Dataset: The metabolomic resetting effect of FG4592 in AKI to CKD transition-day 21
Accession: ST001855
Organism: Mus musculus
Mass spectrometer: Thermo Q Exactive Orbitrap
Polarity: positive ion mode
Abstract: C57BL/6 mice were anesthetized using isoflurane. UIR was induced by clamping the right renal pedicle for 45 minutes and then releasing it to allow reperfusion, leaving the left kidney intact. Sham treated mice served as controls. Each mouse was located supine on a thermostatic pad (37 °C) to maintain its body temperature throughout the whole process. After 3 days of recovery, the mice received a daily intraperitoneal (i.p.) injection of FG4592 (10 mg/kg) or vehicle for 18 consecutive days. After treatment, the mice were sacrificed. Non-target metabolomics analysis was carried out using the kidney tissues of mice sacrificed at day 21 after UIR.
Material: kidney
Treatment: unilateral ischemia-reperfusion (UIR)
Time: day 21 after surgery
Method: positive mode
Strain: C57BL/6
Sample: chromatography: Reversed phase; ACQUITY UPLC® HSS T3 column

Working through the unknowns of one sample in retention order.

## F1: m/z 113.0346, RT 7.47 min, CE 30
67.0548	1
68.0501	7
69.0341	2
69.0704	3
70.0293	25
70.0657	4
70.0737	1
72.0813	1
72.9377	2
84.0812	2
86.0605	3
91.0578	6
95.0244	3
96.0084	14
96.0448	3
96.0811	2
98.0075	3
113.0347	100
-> Tentatively Uracil, O=c1cc[nH]c(=O)[nH]1 (C4H4N2O2, [M+H]+). Estimated probability 0.56.
Peak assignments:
- m/z 70.0293 C3H4NO+ (loss of HNCO)
- m/z 95.0244 C4H3N2O+ (loss of H2O)
- m/z 96.0084 C4H2NO2+ (loss of NH3)
- m/z 113.0347 C4H5N2O2+ (precursor)
Chance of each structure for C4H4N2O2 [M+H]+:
- Uracil, O=c1cc[nH]c(=O)[nH]1 (56%)
- not listed (44%)

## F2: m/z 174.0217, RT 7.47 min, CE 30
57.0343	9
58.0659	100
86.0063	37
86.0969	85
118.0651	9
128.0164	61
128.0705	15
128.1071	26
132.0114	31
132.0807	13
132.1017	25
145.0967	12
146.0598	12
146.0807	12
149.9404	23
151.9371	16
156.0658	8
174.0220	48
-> Tentative composition C6H8NO3S+. The spectrum may be mixed.

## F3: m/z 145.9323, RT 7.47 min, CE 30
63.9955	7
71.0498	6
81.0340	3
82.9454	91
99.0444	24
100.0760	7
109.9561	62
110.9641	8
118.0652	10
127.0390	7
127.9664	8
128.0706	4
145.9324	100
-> C2H3Cl3N+; most likely C2H2Cl3N as [M+H]+. No structure assigned. Estimated probability 0.77.
Peak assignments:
- m/z 63.9955 CH3ClN+ (loss of CCl2)
- m/z 82.9454 CHCl2+ (loss of CH2ClN)
- m/z 109.9561 C2H2Cl2N+ (loss of HCl)
- m/z 145.9324 C2H3Cl3N+ (precursor)
Chance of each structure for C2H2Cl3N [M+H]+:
- 1,2,2-trichloroethenamine, NC(Cl)=C(Cl)Cl (22%)
- N-(dichloromethyl)methanimidoyl chloride, ClC=NC(Cl)Cl (5%)
- not listed (73%)
